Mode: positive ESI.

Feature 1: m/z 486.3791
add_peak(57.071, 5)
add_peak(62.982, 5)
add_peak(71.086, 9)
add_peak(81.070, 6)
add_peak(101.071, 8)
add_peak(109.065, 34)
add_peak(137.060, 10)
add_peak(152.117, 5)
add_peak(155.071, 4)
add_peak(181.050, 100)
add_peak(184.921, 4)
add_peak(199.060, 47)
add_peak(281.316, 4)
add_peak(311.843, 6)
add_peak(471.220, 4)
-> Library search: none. No confident formula. By mass alone: 137.060 C8H9O2+, 109.065 C7H9O+, 101.071 C4H9N2O+, 81.070 C6H9+, 71.086 C5H11+. Retention 619 s.

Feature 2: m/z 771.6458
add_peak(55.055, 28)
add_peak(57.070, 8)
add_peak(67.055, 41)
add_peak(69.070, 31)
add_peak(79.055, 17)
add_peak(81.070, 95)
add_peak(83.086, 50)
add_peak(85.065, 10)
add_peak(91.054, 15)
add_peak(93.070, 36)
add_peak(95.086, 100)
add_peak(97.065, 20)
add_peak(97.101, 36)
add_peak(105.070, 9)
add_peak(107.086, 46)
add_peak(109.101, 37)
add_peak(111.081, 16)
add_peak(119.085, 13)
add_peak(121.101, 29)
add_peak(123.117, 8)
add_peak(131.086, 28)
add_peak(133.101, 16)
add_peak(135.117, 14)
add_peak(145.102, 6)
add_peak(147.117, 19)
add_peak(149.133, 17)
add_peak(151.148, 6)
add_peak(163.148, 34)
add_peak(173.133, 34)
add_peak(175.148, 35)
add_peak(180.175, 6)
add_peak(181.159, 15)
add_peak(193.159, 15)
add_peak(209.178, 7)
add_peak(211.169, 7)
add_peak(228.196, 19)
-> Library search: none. No confident formula. By mass alone: 173.133 C13H17+, 163.148 C12H19+, 151.148 C11H19+, 149.133 C11H17+, 147.117 C11H15+, 145.102 C11H13+, 135.117 C10H15+, 133.101 C10H13+, 131.086 C10H11+, 123.117 C9H15+, 121.101 C9H13+, 119.085 C9H11+, 111.081 C7H11O+, 109.101 C8H13+, 107.086 C8H11+, 105.070 C8H9+, 97.101 C7H13+, 97.065 C6H9O+, 95.086 C7H11+, 93.070 C7H9+, 91.054 C7H7+, 85.065 C5H9O+, 83.086 C6H11+, 81.070 C6H9+, 79.055 C6H7+, 69.070 C5H9+, 67.055 C5H7+, 57.070 C4H9+, 55.055 C4H7+. Retention 618 s.

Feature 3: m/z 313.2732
add_peak(55.055, 12) (C4H7+)
add_peak(57.034, 8) (C3H5O+)
add_peak(57.070, 70) (C4H9+)
add_peak(67.055, 30) (C5H7+)
add_peak(69.070, 44) (C5H9+)
add_peak(71.086, 79) (C5H11+)
add_peak(81.070, 57) (C6H9+)
add_peak(83.086, 43) (C6H11+)
add_peak(85.102, 25) (C6H13+)
add_peak(91.054, 8) (C7H7+)
add_peak(93.070, 8) (C7H9+)
add_peak(95.086, 75) (C7H11+)
add_peak(97.101, 42) (C7H13+)
add_peak(99.044, 48) (C5H7O2+)
add_peak(107.086, 15) (C8H11+)
add_peak(109.101, 35) (C8H13+)
add_peak(111.117, 18) (C8H15+)
add_peak(121.101, 9) (C9H13+)
add_peak(123.117, 29) (C9H15+)
add_peak(127.039, 100)
add_peak(133.101, 11) (C10H13+)
add_peak(137.133, 15) (C10H17+)
add_peak(141.128, 18) (C9H17O+)
add_peak(147.117, 9) (C11H15+)
add_peak(149.133, 8) (C11H17+)
add_peak(155.143, 26) (C10H19O+)
add_peak(161.133, 9) (C12H17+)
add_peak(163.149, 8) (C12H19+)
add_peak(175.148, 7)
add_peak(183.102, 10)
add_peak(245.227, 26) (C18H29+)
add_peak(253.253, 12) (C17H33O+)
add_peak(263.236, 24)
add_peak(281.248, 21) (C18H33O2+)
add_peak(299.258, 34) (C18H35O3+)
add_peak(313.274, 41) (C19H37O3+ precursor)
-> The ion is C19H37O3+. (p = 0.99). Retention 617 s.

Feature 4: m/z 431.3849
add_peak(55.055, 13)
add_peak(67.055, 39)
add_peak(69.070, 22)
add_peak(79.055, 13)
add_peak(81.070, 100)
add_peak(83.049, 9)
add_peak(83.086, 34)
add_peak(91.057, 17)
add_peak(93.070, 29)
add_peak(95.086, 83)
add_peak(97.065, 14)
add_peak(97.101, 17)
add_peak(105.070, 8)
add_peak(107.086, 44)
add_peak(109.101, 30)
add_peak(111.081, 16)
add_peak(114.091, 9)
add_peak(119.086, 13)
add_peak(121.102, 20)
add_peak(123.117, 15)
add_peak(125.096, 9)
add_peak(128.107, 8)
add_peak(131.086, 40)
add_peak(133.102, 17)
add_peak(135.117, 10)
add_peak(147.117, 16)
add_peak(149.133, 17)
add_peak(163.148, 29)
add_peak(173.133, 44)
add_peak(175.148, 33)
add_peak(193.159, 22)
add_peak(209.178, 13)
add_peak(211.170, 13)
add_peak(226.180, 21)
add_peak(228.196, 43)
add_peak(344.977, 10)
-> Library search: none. Tentative formulas, best first: C24H51N2O4+ (score 0.70, explains 96%). If C24H51N2O4+: fragments: 228.196 C13H26NO2+, 226.180 C13H24NO2+, 211.170 C13H23O2+, 193.159 C13H21O+, 175.148 C13H19+, 173.133 C13H17+, 163.148 C12H19+, 149.133 C11H17+, 147.117 C11H15+, 135.117 C10H15+, 133.102 C10H13+, 131.086 C10H11+, 128.107 C7H14NO+, 125.096 C8H13O+, 123.117 C9H15+, 121.102 C9H13+, 119.086 C9H11+, 114.091 C6H12NO+, 111.081 C7H11O+, 109.101 C8H13+, 107.086 C8H11+, 105.070 C8H9+, 97.101 C7H13+, 97.065 C6H9O+, 95.086 C7H11+, 93.070 C7H9+, 83.086 C6H11+, 83.049 C5H7O+, 81.070 C6H9+, 79.055 C6H7+, 69.070 C5H9+, 67.055 C5H7+, 55.055 C4H7+. Retention 615 s.

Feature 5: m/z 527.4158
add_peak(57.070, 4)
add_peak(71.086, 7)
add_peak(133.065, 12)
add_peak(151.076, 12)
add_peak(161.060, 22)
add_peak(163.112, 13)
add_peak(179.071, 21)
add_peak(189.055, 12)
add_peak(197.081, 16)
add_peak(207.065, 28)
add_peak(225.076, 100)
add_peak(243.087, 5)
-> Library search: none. No confident formula. By mass alone: 163.112 C11H15O+, 71.086 C5H11+. Retention 617 s.

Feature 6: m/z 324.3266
add_peak(55.055, 18) (C4H7+)
add_peak(57.070, 33) (C4H9+)
add_peak(67.055, 9) (C5H7+)
add_peak(69.070, 39) (C5H9+)
add_peak(71.086, 26) (C5H11+)
add_peak(79.055, 5) (C6H7+)
add_peak(81.070, 30) (C6H9+)
add_peak(83.086, 45) (C6H11+)
add_peak(85.101, 11) (C6H13+)
add_peak(93.070, 10) (C7H9+)
add_peak(95.086, 28) (C7H11+)
add_peak(97.065, 17) (C6H9O+)
add_peak(97.101, 49) (C7H13+)
add_peak(100.076, 16) (C5H10NO+)
add_peak(107.086, 10) (C8H11+)
add_peak(109.101, 17) (C8H13+)
add_peak(111.081, 13) (C7H11O+)
add_peak(111.117, 24) (C8H15+)
add_peak(114.092, 18) (C6H12NO+)
add_peak(121.101, 23) (C9H13+)
add_peak(123.117, 12) (C9H15+)
add_peak(125.096, 12) (C8H13O+)
add_peak(125.133, 6) (C9H17+)
add_peak(128.107, 11) (C7H14NO+)
add_peak(135.117, 26) (C10H15+)
add_peak(137.133, 5) (C10H17+)
add_peak(139.112, 7) (C9H15O+)
add_peak(142.123, 7) (C8H16NO+)
add_peak(149.133, 21) (C11H17+)
add_peak(153.127, 6) (C10H17O+)
add_peak(163.149, 9) (C12H19+)
add_peak(170.154, 6) (C10H20NO+)
add_peak(177.163, 9) (C13H21+)
add_peak(289.290, 21) (C21H37+)
add_peak(307.300, 32) (C21H39O+)
add_peak(324.327, 100) (C21H42NO+ precursor)
-> Likely the lipid FA 21:1 amide (C21H41NO, [M+H]+). (p = 0.75). Retention 632 s.

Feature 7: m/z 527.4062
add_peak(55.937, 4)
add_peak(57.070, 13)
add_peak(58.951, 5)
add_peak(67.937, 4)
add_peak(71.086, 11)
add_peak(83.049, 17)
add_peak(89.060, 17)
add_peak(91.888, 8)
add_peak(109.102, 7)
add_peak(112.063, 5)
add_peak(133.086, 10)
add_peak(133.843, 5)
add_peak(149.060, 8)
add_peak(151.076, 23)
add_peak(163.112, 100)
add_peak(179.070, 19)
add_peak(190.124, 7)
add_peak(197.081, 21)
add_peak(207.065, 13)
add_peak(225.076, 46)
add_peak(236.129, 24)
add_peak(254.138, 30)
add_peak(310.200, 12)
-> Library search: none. No confident formula. By mass alone: 163.112 C11H15O+, 151.076 C9H11O2+, 133.086 C6H13O3+, 109.102 C8H13+, 89.060 C4H9O2+, 83.049 C5H7O+, 71.086 C5H11+, 57.070 C4H9+. Retention 614 s.

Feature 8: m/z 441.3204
add_peak(57.070, 11) (C4H9+)
add_peak(71.086, 14) (C5H11+)
add_peak(79.054, 5) (C6H7+)
add_peak(81.070, 5) (C6H9+)
add_peak(109.065, 62) (C7H9O+)
add_peak(137.060, 7) (C8H9O2+)
add_peak(153.055, 11) (C8H9O3+)
add_peak(155.071, 6) (C8H11O3+)
add_peak(181.050, 100) (C9H9O4+)
add_peak(199.060, 21) (C9H11O5+)
-> Tentative composition C25H45O6+. (p = 0.59). Retention 618 s.
Ranked candidates for C25H44O6 [M+H]+: 3,4-bis(2-ethylhexoxycarbonyl)cyclohexane-1-carboxylic acid, CCCCC(CC)COC(=O)C1CCC(C(=O)O)CC1C(=O)OCC(CC)CCCC (0.09); 3,5-bis(2-ethylhexoxycarbonyl)cyclohexane-1-carboxylic acid, CCCCC(CC)COC(=O)C1CC(C(=O)O)CC(C(=O)OCC(CC)CCCC)C1 (0.05); 2,5-bis(2-ethylhexoxycarbonyl)cyclohexane-1-carboxylic acid, CCCCC(CC)COC(=O)C1CCC(C(=O)OCC(CC)CCCC)C(C(=O)O)C1 (0.05); CC(C)CCCCCOC(=O)C1CCC(C(=O)O)CC1C(=O)OCCCCCC(C)C (0.04); 3,4-bis(octoxycarbonyl)cyclohexane-1-carboxylic acid, CCCCCCCCOC(=O)C1CCC(C(=O)O)CC1C(=O)OCCCCCCCC (0.03); something else (0.74)

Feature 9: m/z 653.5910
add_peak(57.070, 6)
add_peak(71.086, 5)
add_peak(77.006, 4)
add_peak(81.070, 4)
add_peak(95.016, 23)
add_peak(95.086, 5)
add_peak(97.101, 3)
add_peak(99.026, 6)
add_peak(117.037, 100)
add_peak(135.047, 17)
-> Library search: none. Tentative formulas, best first: C41H81O3S+ (score 0.11, explains 97%). By mass alone: 95.086 C7H11+, 71.086 C5H11+, 57.070 C4H9+. Retention 625 s.

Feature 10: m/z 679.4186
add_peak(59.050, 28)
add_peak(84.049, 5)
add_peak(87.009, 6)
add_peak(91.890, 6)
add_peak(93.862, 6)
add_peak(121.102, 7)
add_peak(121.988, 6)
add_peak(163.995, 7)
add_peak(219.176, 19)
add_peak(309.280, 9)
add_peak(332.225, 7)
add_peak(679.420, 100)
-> The ion is C39H60NaO8+. Another ion of the same compound would help confirm this. Retention 620 s.

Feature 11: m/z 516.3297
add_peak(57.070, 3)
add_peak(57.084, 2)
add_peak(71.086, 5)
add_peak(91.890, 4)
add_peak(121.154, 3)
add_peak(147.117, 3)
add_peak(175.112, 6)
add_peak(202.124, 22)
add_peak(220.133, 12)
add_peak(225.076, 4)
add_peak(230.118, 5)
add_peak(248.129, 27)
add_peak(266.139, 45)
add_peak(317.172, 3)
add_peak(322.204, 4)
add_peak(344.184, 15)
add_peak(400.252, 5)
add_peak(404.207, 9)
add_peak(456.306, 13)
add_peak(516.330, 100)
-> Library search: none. No confident formula. By mass alone: 147.117 C11H15+, 71.086 C5H11+, 57.070 C4H9+. Retention 621 s.

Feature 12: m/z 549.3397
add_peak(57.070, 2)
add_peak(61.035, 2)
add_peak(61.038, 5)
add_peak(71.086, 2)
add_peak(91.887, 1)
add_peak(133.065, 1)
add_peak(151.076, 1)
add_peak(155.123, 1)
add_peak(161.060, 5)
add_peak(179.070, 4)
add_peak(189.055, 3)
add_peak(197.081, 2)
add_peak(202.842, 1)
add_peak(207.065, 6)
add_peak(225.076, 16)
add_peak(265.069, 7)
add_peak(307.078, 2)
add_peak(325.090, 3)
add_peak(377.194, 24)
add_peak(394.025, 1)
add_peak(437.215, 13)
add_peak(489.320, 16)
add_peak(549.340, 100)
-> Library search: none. Tentative formulas, best first: C27H53N2O5S2+ (score 0.10, explains 86%). Precursor loses C2H4O2 to 489.320. By mass alone: 151.076 C9H11O2+, 71.086 C5H11+, 57.070 C4H9+. Retention 618 s.

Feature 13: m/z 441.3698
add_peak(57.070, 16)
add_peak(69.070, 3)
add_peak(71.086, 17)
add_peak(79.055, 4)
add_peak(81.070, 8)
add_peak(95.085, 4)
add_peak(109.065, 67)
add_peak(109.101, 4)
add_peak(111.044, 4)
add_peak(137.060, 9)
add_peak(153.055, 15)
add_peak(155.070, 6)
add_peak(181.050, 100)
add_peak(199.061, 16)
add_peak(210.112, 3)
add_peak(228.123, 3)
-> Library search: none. No confident formula. By mass alone: 155.070 C8H11O3+, 153.055 C8H9O3+, 109.065 C7H9O+, 81.070 C6H9+, 71.086 C5H11+, 57.070 C4H9+. Retention 615 s.

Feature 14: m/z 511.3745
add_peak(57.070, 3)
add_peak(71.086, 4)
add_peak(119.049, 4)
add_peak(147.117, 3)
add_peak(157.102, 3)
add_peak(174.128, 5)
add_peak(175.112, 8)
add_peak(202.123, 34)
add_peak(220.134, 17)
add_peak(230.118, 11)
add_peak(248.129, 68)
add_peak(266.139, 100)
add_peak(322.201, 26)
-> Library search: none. Tentative formulas, best first: C28H51N2O6+ (score 0.76, explains 90%). If C28H51N2O6+: fragments: 322.201 C18H28NO4+, 266.139 C14H20NO4+, 248.129 C14H18NO3+, 230.118 C14H16NO2+, 220.134 C13H18NO2+, 202.123 C13H16NO+, 175.112 C12H15O+, 174.128 C12H16N+, 119.049 C8H7O+, 71.086 C5H11+. Retention 622 s.

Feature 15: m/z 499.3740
add_peak(57.071, 6) (C4H9+)
add_peak(71.086, 5) (C5H11+)
add_peak(81.070, 3)
add_peak(95.086, 3)
add_peak(107.049, 6) (C7H7O+)
add_peak(121.102, 4)
add_peak(147.117, 3)
add_peak(162.128, 4) (C11H16N+)
add_peak(163.112, 14) (C11H15O+)
add_peak(180.139, 5) (C11H18NO+)
add_peak(181.123, 7) (C11H17O2+)
add_peak(190.123, 26) (C12H16NO+)
add_peak(208.134, 19) (C12H18NO2+)
add_peak(209.118, 4)
add_peak(218.118, 10) (C13H16NO2+)
add_peak(236.128, 76) (C13H18NO3+)
add_peak(254.139, 100) (C13H20NO4+)
add_peak(310.201, 22) (C17H28NO4+)
add_peak(335.221, 3)
add_peak(458.334, 3)
-> Tentative composition C27H51N2O6+. (p = 0.61). Retention 617 s.

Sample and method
Sample origin: Mus musculus
Acquired on: Q Exactive
Method: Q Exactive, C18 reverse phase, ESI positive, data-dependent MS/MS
Material: primary neuronal culture
Extract: methanol-water (1:1), C18 fractions
Title: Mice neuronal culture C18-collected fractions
